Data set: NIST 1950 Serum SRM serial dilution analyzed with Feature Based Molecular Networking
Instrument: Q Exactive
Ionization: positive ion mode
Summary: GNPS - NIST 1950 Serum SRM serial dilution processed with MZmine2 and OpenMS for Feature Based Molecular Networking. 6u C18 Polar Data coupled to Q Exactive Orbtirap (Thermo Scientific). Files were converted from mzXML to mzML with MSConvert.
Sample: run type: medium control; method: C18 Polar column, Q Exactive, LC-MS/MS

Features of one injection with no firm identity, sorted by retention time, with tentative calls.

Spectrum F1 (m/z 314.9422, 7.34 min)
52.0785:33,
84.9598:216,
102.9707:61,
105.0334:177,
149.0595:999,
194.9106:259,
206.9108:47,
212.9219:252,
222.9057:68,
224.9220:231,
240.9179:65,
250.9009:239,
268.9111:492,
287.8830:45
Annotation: Likely inorganic or metal-containing ion. Estimated probability 0.80.

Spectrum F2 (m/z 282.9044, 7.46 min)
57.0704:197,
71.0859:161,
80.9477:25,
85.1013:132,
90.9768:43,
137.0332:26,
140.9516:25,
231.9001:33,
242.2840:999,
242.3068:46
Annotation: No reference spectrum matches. Formula: undetermined.

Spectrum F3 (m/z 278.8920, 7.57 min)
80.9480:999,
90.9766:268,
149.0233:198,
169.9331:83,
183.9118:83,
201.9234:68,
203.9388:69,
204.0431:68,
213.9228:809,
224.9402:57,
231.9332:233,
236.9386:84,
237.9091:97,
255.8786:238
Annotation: Likely inorganic or metal-containing ion. Estimated probability 0.80.

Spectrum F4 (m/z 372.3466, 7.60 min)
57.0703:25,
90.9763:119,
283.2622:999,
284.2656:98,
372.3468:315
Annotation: Likely 2-hexadecanoyloxyethyl-(2-hydroxyethyl)-dimethylazanium, CCCCCCCCCCCCCCCC(=O)OCC[N+](C)(C)CCO or a close isomer (C22H46NO3, [M]+). Estimated probability 0.79.
Chance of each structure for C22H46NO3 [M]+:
2-hexadecanoyloxyethyl-(2-hydroxyethyl)-dimethylazanium, CCCCCCCCCCCCCCCC(=O)OCC[N+](C)(C)CCO, p=79%
other, p=21%
Assigned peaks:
283.2622 C18H35O2+ (loss of C4H11NO)
372.3468 C22H46NO3+ (precursor)

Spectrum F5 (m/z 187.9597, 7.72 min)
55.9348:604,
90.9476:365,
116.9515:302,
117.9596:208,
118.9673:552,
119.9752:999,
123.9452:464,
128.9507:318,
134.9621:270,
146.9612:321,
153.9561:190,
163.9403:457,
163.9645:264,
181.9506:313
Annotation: Likely inorganic or metal-containing ion. Estimated probability 0.80.

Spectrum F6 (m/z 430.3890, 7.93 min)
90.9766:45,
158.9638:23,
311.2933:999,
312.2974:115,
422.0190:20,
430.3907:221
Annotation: [M]+ of C25H52NO4; a weak lead is bis(2-hydroxyethyl)-methyl-(2-octadecanoyloxyethyl)azanium, CCCCCCCCCCCCCCCCCC(=O)OCC[N+](C)(CCO)CCO or something close to it. Estimated probability 0.61.
Chance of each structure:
bis(2-hydroxyethyl)-methyl-(2-octadecanoyloxyethyl)azanium, CCCCCCCCCCCCCCCCCC(=O)OCC[N+](C)(CCO)CCO as [M]+, p=61%
2-(2-prop-2-enoxyethoxy)ethyl octadecanoate, C=CCOCCOCCOC(=O)CCCCCCCCCCCCCCCCC as [M+NH4]+, p=4%
2-[2-[2-(methylamino)ethoxy]ethoxy]ethyl octadecanoate, CCCCCCCCCCCCCCCCCC(=O)OCCOCCOCCNC as [M+H]+, p=3%
other, p=32%
Assigned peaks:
311.2933 C20H39O2+ (loss of C5H13NO2)
430.3907 C25H52NO4+ (precursor)

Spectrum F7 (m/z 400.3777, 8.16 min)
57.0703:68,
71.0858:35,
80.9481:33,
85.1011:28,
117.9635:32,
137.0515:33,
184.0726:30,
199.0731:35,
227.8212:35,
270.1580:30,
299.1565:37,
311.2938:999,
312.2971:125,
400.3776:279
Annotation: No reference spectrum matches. Formula candidates: C24H50NO3+, score 0.65. Top candidate: [M+H]+ of C24H49NO3. Under C24H50NO3+: assigned ions: 311.2938 C20H39O2+, 57.0703 C4H9+.

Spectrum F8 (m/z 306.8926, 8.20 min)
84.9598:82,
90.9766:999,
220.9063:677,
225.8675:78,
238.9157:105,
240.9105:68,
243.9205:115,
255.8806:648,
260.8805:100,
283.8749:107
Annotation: Likely inorganic or metal-containing ion. Estimated probability 0.80.

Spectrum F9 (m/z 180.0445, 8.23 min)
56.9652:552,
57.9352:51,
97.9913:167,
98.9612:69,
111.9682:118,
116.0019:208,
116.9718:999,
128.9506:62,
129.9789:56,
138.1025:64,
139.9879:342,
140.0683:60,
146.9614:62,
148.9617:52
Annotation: Likely inorganic or metal-containing ion. Estimated probability 0.80.

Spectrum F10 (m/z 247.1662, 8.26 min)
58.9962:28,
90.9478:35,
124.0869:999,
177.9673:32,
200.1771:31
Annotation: Tentative composition C12H19N6+. Estimated probability 0.71.
Assigned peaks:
124.0869 C6H10N3+ (loss of C6H9N3)

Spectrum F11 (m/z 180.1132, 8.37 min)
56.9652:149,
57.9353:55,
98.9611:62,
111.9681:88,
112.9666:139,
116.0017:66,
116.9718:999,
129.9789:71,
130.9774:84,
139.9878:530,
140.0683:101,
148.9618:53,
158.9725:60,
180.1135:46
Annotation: Tentative composition C9H14N3O+. This ion alone may not settle the call. Some main peaks are unassigned, so the spectrum may be mixed.

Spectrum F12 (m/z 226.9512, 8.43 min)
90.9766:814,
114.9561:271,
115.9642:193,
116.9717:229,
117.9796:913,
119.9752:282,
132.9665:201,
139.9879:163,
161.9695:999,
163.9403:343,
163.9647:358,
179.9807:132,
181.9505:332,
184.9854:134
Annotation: Likely inorganic or metal-containing ion. Estimated probability 0.80.

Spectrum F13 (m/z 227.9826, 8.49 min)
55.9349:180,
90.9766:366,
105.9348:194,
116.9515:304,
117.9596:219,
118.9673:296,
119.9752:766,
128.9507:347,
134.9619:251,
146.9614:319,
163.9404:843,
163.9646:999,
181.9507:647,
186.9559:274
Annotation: Likely inorganic or metal-containing ion. Estimated probability 0.80.

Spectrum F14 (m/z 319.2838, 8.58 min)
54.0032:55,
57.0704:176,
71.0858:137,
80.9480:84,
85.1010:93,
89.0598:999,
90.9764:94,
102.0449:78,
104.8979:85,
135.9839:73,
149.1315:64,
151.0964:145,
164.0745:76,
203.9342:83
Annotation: [M+H]+ of C18H38O4; a weak lead is Triethylene Glycol Monododecyl Ether, CCCCCCCCCCCCOCCOCCOCCO or something close to it. This ion alone may not settle the call. Estimated probability 0.55.
Assigned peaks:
57.0704 C4H9+
71.0858 C5H11+
85.1010 C6H13+
149.1315 C11H17+ (loss of C7H22O4)
151.0964 C6H15O4+ (loss of C12H24)

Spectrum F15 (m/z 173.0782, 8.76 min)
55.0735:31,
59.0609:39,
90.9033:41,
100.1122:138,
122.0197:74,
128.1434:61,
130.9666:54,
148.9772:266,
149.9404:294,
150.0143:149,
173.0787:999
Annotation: Tentative composition C6H14NaO4+. This spectrum alone may not be enough to confirm it.

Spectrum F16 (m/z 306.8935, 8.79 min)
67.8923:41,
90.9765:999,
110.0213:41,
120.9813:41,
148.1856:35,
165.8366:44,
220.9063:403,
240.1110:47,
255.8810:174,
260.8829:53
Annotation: Likely inorganic or metal-containing ion. Estimated probability 0.80.

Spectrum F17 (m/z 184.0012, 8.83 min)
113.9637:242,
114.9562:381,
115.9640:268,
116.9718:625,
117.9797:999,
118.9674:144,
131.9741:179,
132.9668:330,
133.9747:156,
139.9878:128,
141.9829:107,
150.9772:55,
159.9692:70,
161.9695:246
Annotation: Likely inorganic or metal-containing ion. Estimated probability 0.80.

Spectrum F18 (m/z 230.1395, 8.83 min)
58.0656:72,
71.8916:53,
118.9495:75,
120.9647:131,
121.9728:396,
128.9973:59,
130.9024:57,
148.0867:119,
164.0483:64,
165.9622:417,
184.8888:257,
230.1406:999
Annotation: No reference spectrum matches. Formula: undetermined.

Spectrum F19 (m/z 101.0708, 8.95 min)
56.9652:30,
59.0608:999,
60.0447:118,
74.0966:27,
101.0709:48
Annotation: C4H9N2O+; most likely C4H8N2O as [M+H]+. No structure assigned. Likely class: Carboxylic acids and derivatives. Estimated probability 0.82.
Chance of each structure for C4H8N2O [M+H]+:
N-(1-aminoethylidene)acetamide, CC(=O)N=C(C)N, p=18%
N-(methyliminomethyl)acetamide, CN=CNC(C)=O, p=5%
other, p=77%
Assigned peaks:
59.0608 C2H7N2+ (loss of C2H2O)
60.0447 C2H6NO+ (loss of C2H3N)
101.0709 C4H9N2O+ (precursor)

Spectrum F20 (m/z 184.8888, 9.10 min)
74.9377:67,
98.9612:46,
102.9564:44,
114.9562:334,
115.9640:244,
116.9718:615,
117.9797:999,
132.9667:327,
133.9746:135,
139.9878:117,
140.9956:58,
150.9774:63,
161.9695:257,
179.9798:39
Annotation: Likely inorganic or metal-containing ion. Estimated probability 0.80.

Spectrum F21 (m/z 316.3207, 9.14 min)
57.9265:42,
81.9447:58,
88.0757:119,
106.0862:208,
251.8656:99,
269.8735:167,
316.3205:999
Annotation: Tentative composition C19H42NO2+.

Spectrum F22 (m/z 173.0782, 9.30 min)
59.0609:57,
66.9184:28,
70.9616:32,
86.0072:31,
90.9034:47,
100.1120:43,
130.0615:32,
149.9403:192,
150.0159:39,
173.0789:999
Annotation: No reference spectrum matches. Formula: undetermined.

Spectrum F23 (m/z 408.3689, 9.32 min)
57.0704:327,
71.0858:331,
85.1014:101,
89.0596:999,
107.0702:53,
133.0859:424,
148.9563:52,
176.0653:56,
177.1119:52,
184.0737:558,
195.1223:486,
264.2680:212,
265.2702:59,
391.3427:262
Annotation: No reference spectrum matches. Formula: undetermined. Mass differences fit NH3 to 391.3427.

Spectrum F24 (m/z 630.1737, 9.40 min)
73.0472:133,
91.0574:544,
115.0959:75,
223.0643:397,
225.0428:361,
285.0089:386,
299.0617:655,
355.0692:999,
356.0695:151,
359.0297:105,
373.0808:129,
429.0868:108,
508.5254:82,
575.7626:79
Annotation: Likely siloxane background ion. Estimated probability 0.95.

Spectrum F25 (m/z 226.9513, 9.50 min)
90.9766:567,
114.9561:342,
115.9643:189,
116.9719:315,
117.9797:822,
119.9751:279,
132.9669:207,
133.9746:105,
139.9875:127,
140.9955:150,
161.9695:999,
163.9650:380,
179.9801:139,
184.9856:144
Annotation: Likely inorganic or metal-containing ion. Estimated probability 0.80.

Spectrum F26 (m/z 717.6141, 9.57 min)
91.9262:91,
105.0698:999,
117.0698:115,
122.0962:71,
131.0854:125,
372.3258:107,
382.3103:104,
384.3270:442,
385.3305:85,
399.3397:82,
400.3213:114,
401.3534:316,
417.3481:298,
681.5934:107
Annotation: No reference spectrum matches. Formula candidates: C44H81N2O5+, score 0.41. Mass differences fit 2 H2O to 681.5934.

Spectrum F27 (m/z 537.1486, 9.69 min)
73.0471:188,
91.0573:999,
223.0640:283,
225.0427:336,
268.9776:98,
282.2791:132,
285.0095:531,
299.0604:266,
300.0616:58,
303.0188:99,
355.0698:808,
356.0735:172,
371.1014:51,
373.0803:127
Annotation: Likely siloxane background ion. Estimated probability 0.95.

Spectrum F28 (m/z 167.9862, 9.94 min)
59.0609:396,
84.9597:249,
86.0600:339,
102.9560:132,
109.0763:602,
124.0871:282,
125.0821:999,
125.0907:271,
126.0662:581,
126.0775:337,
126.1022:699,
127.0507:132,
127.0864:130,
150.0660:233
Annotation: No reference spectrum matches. Formula: undetermined.

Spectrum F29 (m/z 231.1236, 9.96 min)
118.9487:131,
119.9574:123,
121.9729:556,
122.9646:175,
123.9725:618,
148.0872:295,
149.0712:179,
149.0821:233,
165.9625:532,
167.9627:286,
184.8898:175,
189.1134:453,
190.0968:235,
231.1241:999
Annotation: Tentative composition C12H15N4O+. This ion alone may not settle the call.
